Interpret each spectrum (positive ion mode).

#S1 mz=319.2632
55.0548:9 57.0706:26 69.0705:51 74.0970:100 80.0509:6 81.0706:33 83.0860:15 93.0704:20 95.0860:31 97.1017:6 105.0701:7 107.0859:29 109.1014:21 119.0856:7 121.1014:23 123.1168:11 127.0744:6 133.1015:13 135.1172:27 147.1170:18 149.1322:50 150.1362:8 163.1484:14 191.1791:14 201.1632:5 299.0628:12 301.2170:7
Composition C21H35O2+; not identified further. Estimated probability 1.00. It comes off at 537 s.
Annotated peaks: m/z 191.1791 C14H23+; m/z 163.1484 C12H19+; m/z 149.1322 C11H17+; m/z 147.1170 C11H15+; m/z 135.1172 C10H15+; m/z 133.1015 C10H13+; m/z 123.1168 C9H15+; m/z 121.1014 C9H13+; m/z 119.0856 C9H11+; m/z 109.1014 C8H13+; m/z 107.0859 C8H11+; m/z 105.0701 C8H9+; m/z 97.1017 C7H13+; m/z 95.0860 C7H11+; m/z 93.0704 C7H9+; m/z 83.0860 C6H11+; m/z 81.0706 C6H9+; m/z 69.0705 C5H9+; m/z 57.0706 C4H9+; m/z 55.0548 C4H7+

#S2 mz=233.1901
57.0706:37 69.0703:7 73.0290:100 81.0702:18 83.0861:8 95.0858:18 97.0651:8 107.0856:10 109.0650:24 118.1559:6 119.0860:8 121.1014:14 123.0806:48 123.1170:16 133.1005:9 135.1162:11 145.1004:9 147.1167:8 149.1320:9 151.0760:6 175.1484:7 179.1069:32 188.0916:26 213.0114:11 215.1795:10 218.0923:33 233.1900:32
Composition C16H25O+; not identified further. It comes off at 562 s.

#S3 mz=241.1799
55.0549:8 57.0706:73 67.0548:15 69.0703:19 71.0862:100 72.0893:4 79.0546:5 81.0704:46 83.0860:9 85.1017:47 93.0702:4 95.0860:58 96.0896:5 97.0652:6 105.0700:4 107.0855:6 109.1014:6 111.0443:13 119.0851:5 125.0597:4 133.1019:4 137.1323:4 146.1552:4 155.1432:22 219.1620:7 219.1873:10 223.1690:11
Tentative composition C14H25O3+. This spectrum alone may not be enough to confirm it. Estimated probability 0.82. It comes off at 538 s.
Annotated peaks: m/z 223.1690 C14H23O2+; m/z 155.1432 C10H19O+; m/z 119.0851 C9H11+; m/z 111.0443 C6H7O2+; m/z 109.1014 C8H13+; m/z 107.0855 C8H11+; m/z 105.0700 C8H9+; m/z 97.0652 C6H9O+; m/z 95.0860 C7H11+; m/z 85.1017 C6H13+; m/z 83.0860 C6H11+; m/z 81.0704 C6H9+; m/z 79.0546 C6H7+; m/z 71.0862 C5H11+; m/z 69.0703 C5H9+; m/z 67.0548 C5H7+; m/z 57.0706 C4H9+; m/z 55.0549 C4H7+

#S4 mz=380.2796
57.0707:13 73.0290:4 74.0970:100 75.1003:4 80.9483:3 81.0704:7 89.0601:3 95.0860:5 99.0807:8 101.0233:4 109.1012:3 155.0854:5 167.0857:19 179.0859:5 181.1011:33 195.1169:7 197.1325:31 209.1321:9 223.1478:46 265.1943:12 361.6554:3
Tentative composition C22H38NO4+. Estimated probability 0.81. It comes off at 536 s.
Annotated peaks: m/z 209.1321 C16H17+; m/z 197.1325 C15H17+; m/z 195.1169 C15H15+; m/z 181.1011 C14H13+; m/z 179.0859 C14H11+; m/z 167.0857 C13H11+; m/z 155.0854 C12H11+; m/z 99.0807 C6H11O+; m/z 95.0860 C7H11+; m/z 81.0704 C6H9+; m/z 74.0970 C4H12N+; m/z 57.0707 C4H9+

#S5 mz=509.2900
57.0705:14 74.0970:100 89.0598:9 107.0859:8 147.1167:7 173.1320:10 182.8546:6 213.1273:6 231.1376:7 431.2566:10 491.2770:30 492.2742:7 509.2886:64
Small ions: 147.1167 C11H15+, 107.0859 C8H11+, 89.0598 C4H9O2+, 74.0970 C4H12N+. It comes off at 526 s.

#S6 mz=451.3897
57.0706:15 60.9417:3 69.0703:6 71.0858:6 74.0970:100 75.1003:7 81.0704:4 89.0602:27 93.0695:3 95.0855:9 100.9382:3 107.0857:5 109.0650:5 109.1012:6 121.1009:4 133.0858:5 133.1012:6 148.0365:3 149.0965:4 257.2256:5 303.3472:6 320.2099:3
Ranked ion formulas (unconfirmed): C27H51N2O3+, score 0.68. The first would be C27H50N2O3 as [M+H]+. If C27H51N2O3+: peaks explained: 133.1012 C10H13+, 109.1012 C8H13+, 109.0650 C7H9O+, 107.0857 C8H11+, 95.0855 C7H11+, 81.0704 C6H9+, 74.0970 C4H12N+, 71.0858 C5H11+, 69.0703 C5H9+, 57.0706 C4H9+. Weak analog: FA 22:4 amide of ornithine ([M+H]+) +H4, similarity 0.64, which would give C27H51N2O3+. It comes off at 559 s.

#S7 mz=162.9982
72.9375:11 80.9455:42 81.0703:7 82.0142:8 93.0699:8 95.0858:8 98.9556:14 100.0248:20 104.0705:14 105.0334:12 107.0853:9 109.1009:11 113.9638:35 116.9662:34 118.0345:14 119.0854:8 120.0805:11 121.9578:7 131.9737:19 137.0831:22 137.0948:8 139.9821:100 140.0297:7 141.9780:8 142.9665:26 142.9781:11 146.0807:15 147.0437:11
Likely inorganic or metal-containing ion. Estimated probability 0.80. It comes off at 543 s.

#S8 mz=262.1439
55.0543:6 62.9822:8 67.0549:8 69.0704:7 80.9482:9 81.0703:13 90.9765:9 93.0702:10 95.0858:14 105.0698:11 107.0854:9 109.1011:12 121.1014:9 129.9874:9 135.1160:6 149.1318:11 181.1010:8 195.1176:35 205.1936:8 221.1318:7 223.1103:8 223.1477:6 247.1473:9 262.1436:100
Composition C15H20NO3+; not identified further. It comes off at 559 s.

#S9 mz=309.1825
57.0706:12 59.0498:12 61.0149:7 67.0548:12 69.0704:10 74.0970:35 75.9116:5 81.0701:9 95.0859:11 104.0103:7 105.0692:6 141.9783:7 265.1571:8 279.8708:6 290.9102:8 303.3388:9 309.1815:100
Small ions: 95.0859 C7H11+, 81.0701 C6H9+, 74.0970 C4H12N+, 69.0704 C5H9+, 67.0548 C5H7+, 59.0498 C3H7O+. It comes off at 535 s.

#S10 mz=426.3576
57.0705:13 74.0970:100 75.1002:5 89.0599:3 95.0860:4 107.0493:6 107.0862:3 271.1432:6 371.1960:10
Tentative composition C25H48NO4+. Estimated probability 0.68. It comes off at 551 s.
Annotated peaks: m/z 107.0493 C7H7O+; m/z 95.0860 C7H11+; m/z 74.0970 C4H12N+; m/z 57.0705 C4H9+

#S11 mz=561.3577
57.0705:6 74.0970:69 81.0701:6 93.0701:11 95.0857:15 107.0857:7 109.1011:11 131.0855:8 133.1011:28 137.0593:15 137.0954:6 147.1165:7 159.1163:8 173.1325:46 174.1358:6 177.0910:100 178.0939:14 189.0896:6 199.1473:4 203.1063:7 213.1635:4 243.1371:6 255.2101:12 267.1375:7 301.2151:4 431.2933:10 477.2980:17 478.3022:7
Small ions: 173.1325 C13H17+, 133.1011 C10H13+, 131.0855 C10H11+, 109.1011 C8H13+, 107.0857 C8H11+, 95.0857 C7H11+, 93.0701 C7H9+, 81.0701 C6H9+, 74.0970 C4H12N+. It comes off at 533 s.

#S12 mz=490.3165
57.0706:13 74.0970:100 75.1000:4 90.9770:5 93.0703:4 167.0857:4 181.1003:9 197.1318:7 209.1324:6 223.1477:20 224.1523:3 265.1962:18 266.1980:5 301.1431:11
Tentative composition C28H44NO6+. This spectrum alone may not be enough to confirm it. Estimated probability 0.51. It comes off at 548 s.
Annotated peaks: m/z 265.1962 C20H25+; m/z 223.1477 C17H19+; m/z 209.1324 C16H17+; m/z 167.0857 C13H11+; m/z 74.0970 C4H12N+; m/z 57.0706 C4H9+

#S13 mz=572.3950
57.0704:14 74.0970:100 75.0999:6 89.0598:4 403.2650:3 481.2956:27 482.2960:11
Tentative composition C34H54NO6+. Estimated probability 0.52. It comes off at 537 s.
Annotated peaks: m/z 74.0970 C4H12N+; m/z 57.0704 C4H9+

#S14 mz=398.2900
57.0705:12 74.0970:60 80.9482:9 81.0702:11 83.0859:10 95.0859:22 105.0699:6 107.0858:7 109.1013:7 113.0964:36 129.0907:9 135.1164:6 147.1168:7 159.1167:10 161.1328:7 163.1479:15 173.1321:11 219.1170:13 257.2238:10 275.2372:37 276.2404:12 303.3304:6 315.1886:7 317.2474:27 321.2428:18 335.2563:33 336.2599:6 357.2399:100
Tentative composition C22H40NO5+. Estimated probability 0.84. It comes off at 546 s.
Annotated peaks: m/z 321.2428 C20H33O3+; m/z 317.2474 C21H33O2+; m/z 275.2372 C19H31O+; m/z 173.1321 C13H17+; m/z 163.1479 C12H19+; m/z 161.1328 C12H17+; m/z 159.1167 C12H15+; m/z 147.1168 C11H15+; m/z 135.1164 C10H15+; m/z 129.0907 C7H13O2+; m/z 113.0964 C7H13O+; m/z 109.1013 C8H13+; m/z 107.0858 C8H11+; m/z 105.0699 C8H9+; m/z 95.0859 C7H11+; m/z 83.0859 C6H11+; m/z 81.0702 C6H9+; m/z 57.0705 C4H9+

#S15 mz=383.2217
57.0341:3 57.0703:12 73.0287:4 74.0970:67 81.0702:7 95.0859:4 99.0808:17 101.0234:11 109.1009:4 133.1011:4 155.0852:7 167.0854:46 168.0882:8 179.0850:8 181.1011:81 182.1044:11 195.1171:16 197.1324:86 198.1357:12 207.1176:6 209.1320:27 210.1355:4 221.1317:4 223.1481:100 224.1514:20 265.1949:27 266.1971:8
Tentative composition C24H31O4+. Estimated probability 0.86. It comes off at 549 s.
Annotated peaks: m/z 265.1949 C20H25+; m/z 223.1481 C17H19+; m/z 209.1320 C16H17+; m/z 207.1176 C16H15+; m/z 197.1324 C15H17+; m/z 195.1171 C15H15+; m/z 181.1011 C14H13+; m/z 179.0850 C14H11+; m/z 167.0854 C13H11+; m/z 155.0852 C12H11+; m/z 101.0234 C4H5O3+; m/z 99.0808 C6H11O+; m/z 95.0859 C7H11+; m/z 81.0702 C6H9+; m/z 73.0287 C3H5O2+; m/z 57.0703 C4H9+

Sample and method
Source given for the study: environmental samples
Acquired on: Q Exactive HF
Preparation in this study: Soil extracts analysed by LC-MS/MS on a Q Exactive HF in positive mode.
Sample metadata: material: forest soil; method: positive mode LC-MS/MS, Q Exactive HF; setting: forest
Study: Tuebingen Forest Soil Meta-Metabolome
